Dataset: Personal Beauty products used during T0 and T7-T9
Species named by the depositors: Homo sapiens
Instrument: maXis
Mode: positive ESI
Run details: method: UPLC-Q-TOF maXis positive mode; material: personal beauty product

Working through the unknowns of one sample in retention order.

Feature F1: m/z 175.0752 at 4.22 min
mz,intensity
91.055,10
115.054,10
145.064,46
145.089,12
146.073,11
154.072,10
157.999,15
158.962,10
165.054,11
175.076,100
Ion formula probably C11H11O2+.

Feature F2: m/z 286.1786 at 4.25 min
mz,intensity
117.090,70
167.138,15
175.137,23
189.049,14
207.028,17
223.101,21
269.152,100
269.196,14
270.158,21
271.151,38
Neutral losses: NH3 to 269.152. Formula: undetermined. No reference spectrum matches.

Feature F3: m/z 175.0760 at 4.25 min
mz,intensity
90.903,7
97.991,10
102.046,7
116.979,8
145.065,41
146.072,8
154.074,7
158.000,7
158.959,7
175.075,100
Ion formula probably C11H11O2+. A better scan would help confirm this.

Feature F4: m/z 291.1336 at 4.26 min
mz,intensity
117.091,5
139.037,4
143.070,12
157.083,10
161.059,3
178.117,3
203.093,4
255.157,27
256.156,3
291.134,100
Neutral losses: HCl to 255.157. Formula: undetermined. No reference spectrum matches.

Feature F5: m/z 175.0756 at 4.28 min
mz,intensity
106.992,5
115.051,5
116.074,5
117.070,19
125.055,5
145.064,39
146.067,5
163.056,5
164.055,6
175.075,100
Ion formula probably C11H11O2+.
Peak formulas, by exact mass: 175.075 = C11H11O2+ precursor | 145.064 = C10H9O+ (CH2O lost) | 117.070 = C9H9+ (C2H2O2 lost)

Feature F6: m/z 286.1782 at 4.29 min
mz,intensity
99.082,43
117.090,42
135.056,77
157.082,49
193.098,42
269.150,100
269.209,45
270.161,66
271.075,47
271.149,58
Neutral losses: NH3 to 269.150. Fragments with one fitting formula: 99.082 C6H11O+. Formula: undetermined. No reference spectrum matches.

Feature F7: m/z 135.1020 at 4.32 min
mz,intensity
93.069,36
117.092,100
Ion formula probably C6H15O3+. Another ion of the same compound would help confirm this.
Peak formulas, by exact mass: 117.092 = C6H13O2+ (H2O lost)

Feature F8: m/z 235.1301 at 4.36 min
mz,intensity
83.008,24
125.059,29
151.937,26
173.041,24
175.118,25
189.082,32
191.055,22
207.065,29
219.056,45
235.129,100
The ion is C12H20NaO3+. Another ion of the same compound would help confirm this. Much of the strong signal is not assigned to this ion.

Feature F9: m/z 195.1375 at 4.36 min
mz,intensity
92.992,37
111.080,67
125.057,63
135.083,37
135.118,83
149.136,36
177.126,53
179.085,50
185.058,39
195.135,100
Neutral losses: H2O to 177.126. Fragments with one fitting formula: 135.118 C10H15+. Formula: undetermined. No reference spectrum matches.

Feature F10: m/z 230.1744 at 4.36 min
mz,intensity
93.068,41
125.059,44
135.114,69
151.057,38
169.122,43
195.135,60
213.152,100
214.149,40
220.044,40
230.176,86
Ion formula probably C12H24NO3+. Much of the strong signal is not assigned to this ion.

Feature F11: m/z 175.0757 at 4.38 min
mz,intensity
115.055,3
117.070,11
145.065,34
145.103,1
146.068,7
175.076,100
Ion formula probably C11H11O2+. A better scan would help confirm this.
Peak formulas, by exact mass: 175.076 = C11H11O2+ precursor | 145.065 = C10H9O+ (CH2O lost) | 117.070 = C9H9+ (C2H2O2 lost) | 115.055 = C9H7+ (C2H4O2 lost)

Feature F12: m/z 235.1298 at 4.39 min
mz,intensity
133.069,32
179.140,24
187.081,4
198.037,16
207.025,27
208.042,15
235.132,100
The ion is C12H20NaO3+. Another ion of the same compound would help confirm this.

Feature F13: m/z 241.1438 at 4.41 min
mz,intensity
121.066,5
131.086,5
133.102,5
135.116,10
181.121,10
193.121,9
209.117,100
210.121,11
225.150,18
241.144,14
Ion formula probably C13H21O4+.
Ranked candidates for C13H20O4 [M+H]+: methyl 2-[3-oxo-2-(5-oxopentyl)cyclopentyl]acetate, COC(=O)CC1CCC(=O)C1CCCCC=O (0.09) | methyl 2-oxo-1-(3-oxobutyl)cycloheptane-1-carboxylate, COC(=O)C1(CCC(C)=O)CCCCCC1=O (0.07) | not listed (0.84)
Peak formulas, by exact mass: 241.144 = C13H21O4+ precursor | 209.117 = C12H17O3+ (CH4O lost) | 193.121 = C12H17O2+ (CH4O2 lost) | 181.121 = C11H17O2+ (C2H4O2 lost) | 135.116 = C10H15+ | 133.102 = C10H13+ | 131.086 = C10H11+ | 121.066 = C8H9O+

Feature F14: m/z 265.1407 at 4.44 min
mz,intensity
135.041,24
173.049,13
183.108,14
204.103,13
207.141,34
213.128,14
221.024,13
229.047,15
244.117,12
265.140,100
The ion is C13H22NaO4+. Another ion of the same compound would help confirm this. Much of the strong signal is not assigned to this ion.

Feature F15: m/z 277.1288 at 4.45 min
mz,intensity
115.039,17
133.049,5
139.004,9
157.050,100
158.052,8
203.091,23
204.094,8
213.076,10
Likely Triethyl citrate, CCOC(=O)CC(O)(CC(=O)OCC)C(=O)OCC or a close isomer (C12H20O7, [M+H]+).
Ranked candidates for C12H20O7 [M+H]+: Triethyl citrate, CCOC(=O)CC(O)(CC(=O)OCC)C(=O)OCC (0.36) | diethyl 3-hydroxy-3-(2-methoxyacetyl)pentanedioate, CCOC(=O)CC(O)(CC(=O)OCC)C(=O)COC (0.05) | not listed (0.59)
Peak formulas, by exact mass: 213.076 = C10H13O5+ (C2H8O2 lost) | 203.091 = C9H15O5+ (C3H6O2 lost) | 157.050 = C7H9O4+ | 133.049 = C5H9O4+ | 115.039 = C5H7O3+

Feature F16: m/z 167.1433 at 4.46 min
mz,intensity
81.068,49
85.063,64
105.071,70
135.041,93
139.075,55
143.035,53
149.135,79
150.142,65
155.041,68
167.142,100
C11H19O+; most likely C11H18O as [M+H]+. No structure assigned. Much of the strong signal is not assigned to this ion.

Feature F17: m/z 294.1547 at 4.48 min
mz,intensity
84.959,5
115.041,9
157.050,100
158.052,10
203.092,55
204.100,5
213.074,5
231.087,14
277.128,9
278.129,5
Tentatively Triethyl citrate, CCOC(=O)CC(O)(CC(=O)OCC)C(=O)OCC or a related isomer (C12H20O7, [M+NH4]+).
Ranked candidates for C12H20O7 [M+NH4]+: Triethyl citrate, CCOC(=O)CC(O)(CC(=O)OCC)C(=O)OCC (0.22) | CCOC(=O)C1OC(C)(OCC)OC1C(=O)OCC (0.12) | CCOC(=O)C(O)C1CCC(C(O)C(=O)OCC)O1 (0.08) | triethyl 1-hydroxypropane-1,2,3-tricarboxylate, CCOC(=O)CC(C(=O)OCC)C(O)C(=O)OCC (0.07) | diethyl 3-hydroxy-3-(2-methoxyacetyl)pentanedioate, CCOC(=O)CC(O)(CC(=O)OCC)C(=O)COC (0.05) | not listed (0.46)
Peak formulas, by exact mass: 277.128 = C12H21O7+ (NH3 lost) | 231.087 = C10H15O6+ (C2H9NO lost) | 213.074 = C10H13O5+ (C2H11NO2 lost) | 203.092 = C9H15O5+ (C3H9NO2 lost) | 157.050 = C7H9O4+

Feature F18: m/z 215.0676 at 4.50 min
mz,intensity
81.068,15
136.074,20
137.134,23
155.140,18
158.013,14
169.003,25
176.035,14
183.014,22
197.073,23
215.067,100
Ion formula probably C11H12NaO3+. Another ion of the same compound would help confirm this.

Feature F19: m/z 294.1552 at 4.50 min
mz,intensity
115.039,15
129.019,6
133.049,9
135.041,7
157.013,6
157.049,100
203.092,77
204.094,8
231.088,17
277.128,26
Tentatively Triethyl citrate, CCOC(=O)CC(O)(CC(=O)OCC)C(=O)OCC or a related isomer (C12H20O7, [M+NH4]+).
Ranked candidates for C12H20O7 [M+NH4]+: Triethyl citrate, CCOC(=O)CC(O)(CC(=O)OCC)C(=O)OCC (0.22) | CCOC(=O)C1OC(C)(OCC)OC1C(=O)OCC (0.12) | CCOC(=O)C(O)C1CCC(C(O)C(=O)OCC)O1 (0.08) | triethyl 1-hydroxypropane-1,2,3-tricarboxylate, CCOC(=O)CC(C(=O)OCC)C(O)C(=O)OCC (0.07) | diethyl 3-hydroxy-3-(2-methoxyacetyl)pentanedioate, CCOC(=O)CC(O)(CC(=O)OCC)C(=O)COC (0.05) | not listed (0.46)
Peak formulas, by exact mass: 277.128 = C12H21O7+ (NH3 lost) | 231.088 = C10H15O6+ (C2H9NO lost) | 203.092 = C9H15O5+ (C3H9NO2 lost) | 157.049 = C7H9O4+ | 157.013 = C6H5O5+ | 133.049 = C5H9O4+ | 129.019 = C5H5O4+ | 115.039 = C5H7O3+

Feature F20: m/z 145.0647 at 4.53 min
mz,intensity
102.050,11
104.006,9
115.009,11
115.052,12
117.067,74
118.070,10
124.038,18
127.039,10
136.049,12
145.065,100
C10H9O+; most likely C10H8O as [M+H]+. No structure assigned.

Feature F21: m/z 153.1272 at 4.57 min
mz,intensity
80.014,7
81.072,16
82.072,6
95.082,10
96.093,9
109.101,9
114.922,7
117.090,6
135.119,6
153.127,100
The ion is C10H17O+.

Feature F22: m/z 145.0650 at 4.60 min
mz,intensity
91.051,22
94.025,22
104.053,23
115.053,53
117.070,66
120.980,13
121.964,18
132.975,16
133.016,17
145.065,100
C10H9O+; most likely C10H8O as [M+H]+. No structure assigned.

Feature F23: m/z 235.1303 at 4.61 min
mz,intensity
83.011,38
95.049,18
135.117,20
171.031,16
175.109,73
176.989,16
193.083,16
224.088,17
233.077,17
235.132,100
Ion formula probably C12H20NaO3+.

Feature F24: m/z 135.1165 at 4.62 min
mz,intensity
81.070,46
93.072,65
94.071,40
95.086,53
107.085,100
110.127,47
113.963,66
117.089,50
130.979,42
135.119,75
Ion formula probably C10H15+.

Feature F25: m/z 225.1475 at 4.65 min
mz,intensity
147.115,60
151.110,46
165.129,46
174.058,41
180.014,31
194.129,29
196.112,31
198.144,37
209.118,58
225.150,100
Ion formula probably C13H21O3+. Much of the strong signal is not assigned to this ion.

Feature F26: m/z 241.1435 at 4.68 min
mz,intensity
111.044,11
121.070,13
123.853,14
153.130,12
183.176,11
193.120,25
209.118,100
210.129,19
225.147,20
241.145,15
Ion formula probably C13H21O4+.

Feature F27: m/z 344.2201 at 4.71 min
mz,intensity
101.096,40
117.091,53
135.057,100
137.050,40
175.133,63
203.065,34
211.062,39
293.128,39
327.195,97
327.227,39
Neutral losses: NH3 to 327.195. Formula: undetermined. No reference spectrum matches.

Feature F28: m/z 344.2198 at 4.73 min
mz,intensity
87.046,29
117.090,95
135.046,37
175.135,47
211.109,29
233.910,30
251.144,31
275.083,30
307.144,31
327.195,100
Tentative formulas, best first: C21H30NO3+ (score 0.26, explains 37%). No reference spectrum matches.

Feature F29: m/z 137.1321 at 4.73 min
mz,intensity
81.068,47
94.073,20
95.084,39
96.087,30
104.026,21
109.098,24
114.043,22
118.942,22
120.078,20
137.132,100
The ion is C10H17+. Much of the strong signal is not assigned to this ion.

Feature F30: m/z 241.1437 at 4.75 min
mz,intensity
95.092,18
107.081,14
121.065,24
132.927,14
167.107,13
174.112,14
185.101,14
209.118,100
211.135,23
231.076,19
Ion formula probably C13H21O4+.
